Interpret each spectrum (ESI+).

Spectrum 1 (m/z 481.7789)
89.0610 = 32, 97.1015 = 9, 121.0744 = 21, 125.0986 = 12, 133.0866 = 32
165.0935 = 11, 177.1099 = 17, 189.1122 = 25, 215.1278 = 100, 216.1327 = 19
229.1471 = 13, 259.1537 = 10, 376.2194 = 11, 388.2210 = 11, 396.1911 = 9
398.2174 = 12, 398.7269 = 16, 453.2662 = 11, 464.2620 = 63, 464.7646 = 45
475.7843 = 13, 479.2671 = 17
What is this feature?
Low-mass fragments fit 97.1015 C7H13+. No formula scored well. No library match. Observed at 230 s.

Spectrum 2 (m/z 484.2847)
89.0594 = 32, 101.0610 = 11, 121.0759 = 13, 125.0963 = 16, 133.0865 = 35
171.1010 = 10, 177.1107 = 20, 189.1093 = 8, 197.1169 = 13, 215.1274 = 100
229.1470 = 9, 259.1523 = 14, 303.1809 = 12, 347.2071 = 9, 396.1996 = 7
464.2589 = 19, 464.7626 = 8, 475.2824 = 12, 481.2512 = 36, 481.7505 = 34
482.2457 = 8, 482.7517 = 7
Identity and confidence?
Ion formula probably C20H42N3O10+. A better scan would help confirm this. (p = 0.55). Observed at 231 s.
Possible structures for C20H41N3O10 [M+H]+ (probability): [N-]=[N+]=NCCOCCOCCOCCOCCOCCOCCOCCOCCOCCO, p=0.31; other, p=0.69
Peaks: 89.0594 C4H9O2+; 121.0759 C7H9N2+; 125.0963 C8H13O+; 171.1010 C9H15O3+; 197.1169 C11H17O3+; 215.1274 C11H19O4+; 303.1809 C15H27O6+ loss of C5H15N3O4; 347.2071 C17H31O7+ loss of C3H11N3O3

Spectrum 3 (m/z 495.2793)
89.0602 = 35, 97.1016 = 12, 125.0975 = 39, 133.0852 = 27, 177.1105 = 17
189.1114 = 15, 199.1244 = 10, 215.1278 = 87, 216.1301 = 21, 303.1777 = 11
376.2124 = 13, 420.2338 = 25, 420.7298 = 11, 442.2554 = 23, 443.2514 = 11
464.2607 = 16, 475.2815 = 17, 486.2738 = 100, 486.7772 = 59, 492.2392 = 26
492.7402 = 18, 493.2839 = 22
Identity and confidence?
Ion formula probably C23H43O11+. A better scan would help confirm this. Observed at 231 s.

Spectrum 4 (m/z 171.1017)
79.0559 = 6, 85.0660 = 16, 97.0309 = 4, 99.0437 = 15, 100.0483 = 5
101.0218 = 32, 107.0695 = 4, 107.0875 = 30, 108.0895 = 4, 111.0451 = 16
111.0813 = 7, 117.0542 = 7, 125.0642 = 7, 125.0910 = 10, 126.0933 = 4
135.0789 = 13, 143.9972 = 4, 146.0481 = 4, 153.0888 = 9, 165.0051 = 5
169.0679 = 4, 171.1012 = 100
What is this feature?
Composition C9H15O3+; not identified further. A better scan would help confirm this. Observed at 232 s.

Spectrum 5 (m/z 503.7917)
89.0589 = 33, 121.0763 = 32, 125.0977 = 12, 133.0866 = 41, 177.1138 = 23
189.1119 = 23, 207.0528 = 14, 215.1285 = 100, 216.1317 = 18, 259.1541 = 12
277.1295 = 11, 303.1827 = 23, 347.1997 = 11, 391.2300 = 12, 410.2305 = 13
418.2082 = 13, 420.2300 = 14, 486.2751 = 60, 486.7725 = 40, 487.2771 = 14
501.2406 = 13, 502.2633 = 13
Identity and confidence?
Low-mass fragments fit 121.0763 C7H9N2+, 89.0589 C4H9O2+. No formula scored well. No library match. Observed at 232 s.

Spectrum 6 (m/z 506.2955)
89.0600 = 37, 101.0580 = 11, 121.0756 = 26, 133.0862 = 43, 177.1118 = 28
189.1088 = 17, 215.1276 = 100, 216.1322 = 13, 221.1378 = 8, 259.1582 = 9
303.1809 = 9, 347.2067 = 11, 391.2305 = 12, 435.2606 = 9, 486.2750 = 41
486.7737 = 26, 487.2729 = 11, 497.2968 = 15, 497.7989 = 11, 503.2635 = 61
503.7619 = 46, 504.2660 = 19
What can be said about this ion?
Low-mass fragments fit 121.0756 C7H9N2+, 89.0600 C4H9O2+. No formula scored well. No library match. Observed at 232 s.

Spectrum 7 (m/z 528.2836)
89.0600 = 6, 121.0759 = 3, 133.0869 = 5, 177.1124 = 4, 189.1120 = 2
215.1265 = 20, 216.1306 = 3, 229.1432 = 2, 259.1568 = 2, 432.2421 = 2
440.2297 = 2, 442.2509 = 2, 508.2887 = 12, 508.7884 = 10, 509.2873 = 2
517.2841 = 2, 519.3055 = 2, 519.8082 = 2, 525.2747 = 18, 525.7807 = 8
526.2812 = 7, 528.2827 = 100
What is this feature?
Low-mass fragments fit 121.0759 C7H9N2+, 89.0600 C4H9O2+. No formula scored well. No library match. Observed at 233 s.

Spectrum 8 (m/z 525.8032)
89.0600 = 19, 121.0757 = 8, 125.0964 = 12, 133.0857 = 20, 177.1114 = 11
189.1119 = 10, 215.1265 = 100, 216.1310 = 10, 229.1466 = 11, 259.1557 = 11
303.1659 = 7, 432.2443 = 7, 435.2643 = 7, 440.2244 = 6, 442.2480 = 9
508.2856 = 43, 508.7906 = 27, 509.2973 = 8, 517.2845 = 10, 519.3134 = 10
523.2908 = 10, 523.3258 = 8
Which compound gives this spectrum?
Low-mass fragments fit 125.0964 C8H13O+, 121.0757 C7H9N2+, 89.0600 C4H9O2+. No formula scored well. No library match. Observed at 233 s.

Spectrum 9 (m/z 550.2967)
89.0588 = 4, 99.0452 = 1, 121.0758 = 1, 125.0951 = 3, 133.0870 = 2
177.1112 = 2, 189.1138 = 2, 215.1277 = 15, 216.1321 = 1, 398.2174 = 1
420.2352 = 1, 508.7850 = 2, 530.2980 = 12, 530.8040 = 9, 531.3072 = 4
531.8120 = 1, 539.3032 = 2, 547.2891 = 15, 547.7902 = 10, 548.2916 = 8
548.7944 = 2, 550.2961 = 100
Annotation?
Low-mass fragments fit 121.0758 C7H9N2+, 89.0588 C4H9O2+. No formula scored well. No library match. Observed at 234 s.

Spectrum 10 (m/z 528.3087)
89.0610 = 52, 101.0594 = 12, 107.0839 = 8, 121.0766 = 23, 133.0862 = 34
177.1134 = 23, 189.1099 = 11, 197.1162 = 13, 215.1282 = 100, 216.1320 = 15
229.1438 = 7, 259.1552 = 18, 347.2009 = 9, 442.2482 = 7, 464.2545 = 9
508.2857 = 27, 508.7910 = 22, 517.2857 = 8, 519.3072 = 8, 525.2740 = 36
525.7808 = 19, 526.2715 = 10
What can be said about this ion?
Low-mass fragments fit 101.0594 C5H9O2+. No formula scored well. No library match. Observed at 234 s.

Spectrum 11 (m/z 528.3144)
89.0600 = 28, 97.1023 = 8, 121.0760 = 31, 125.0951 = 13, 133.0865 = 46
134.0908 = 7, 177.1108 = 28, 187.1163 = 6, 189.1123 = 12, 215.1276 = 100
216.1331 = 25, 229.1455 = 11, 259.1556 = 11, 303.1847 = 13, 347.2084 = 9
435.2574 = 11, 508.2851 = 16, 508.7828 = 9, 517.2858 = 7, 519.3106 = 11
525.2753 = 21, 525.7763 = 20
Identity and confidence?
Low-mass fragments fit 121.0760 C7H9N2+, 89.0600 C4H9O2+. No formula scored well. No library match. Observed at 235 s.

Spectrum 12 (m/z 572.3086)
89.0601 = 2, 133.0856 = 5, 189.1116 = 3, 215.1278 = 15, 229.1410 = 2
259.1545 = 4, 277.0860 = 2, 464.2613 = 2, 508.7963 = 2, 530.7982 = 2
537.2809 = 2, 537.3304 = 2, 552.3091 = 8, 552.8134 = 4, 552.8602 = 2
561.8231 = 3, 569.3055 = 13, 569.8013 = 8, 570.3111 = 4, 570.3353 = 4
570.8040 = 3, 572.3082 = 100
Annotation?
Low-mass fragments fit 89.0601 C4H9O2+. No formula scored well. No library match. Observed at 235 s.

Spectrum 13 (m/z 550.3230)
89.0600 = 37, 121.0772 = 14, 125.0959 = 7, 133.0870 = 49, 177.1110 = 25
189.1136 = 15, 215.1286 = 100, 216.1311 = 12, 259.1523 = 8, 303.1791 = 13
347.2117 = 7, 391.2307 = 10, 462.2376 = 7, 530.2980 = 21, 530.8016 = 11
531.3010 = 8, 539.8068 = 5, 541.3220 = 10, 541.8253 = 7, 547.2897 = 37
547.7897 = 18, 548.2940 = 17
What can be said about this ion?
Low-mass fragments fit 125.0959 C8H13O+, 89.0600 C4H9O2+. No formula scored well. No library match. Observed at 236 s.

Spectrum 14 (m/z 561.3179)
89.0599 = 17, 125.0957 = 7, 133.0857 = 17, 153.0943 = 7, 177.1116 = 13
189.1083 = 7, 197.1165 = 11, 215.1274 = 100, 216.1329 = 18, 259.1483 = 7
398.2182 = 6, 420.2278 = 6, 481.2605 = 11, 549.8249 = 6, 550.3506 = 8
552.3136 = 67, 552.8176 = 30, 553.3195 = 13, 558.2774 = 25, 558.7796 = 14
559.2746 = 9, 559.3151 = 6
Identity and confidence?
Low-mass fragments fit 125.0957 C8H13O+, 89.0599 C4H9O2+. No formula scored well. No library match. Observed at 236 s.

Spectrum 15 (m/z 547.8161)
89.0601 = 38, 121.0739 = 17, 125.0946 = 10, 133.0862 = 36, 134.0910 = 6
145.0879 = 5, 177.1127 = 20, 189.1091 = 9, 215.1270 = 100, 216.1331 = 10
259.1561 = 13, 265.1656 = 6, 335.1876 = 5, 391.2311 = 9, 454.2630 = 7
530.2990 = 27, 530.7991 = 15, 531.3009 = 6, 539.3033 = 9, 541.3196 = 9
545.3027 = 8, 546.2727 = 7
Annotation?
Low-mass fragments fit 89.0601 C4H9O2+. No formula scored well. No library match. Observed at 236 s.
